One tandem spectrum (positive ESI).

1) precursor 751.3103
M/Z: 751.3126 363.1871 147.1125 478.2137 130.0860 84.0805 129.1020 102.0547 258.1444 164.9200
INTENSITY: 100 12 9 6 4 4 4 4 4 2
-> Low-mass fragments fit 147.1125 C6H15N2O2+, 130.0860 C6H12NO2+, 129.1020 C6H13N2O+, 102.0547 C4H8NO2+, 84.0805 C5H10N+. Often a marker: 84.0805 (lysine or pipecolate immonium); isomers are possible. Formula candidates: C28H47N8O16+, score 0.15. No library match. Retention 32 s.

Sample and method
Instrument: Orbitrap Fusion Lumos
Preparation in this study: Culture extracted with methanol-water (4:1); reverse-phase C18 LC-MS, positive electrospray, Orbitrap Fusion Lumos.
Sample metadata: material: culture; run type: medium control; treatment: cholic acid and deoxycholic acid without GR-7; extract: methanol-water (4:1); method: C18 reverse phase, positive ESI, Orbitrap Fusion Lumos
Project: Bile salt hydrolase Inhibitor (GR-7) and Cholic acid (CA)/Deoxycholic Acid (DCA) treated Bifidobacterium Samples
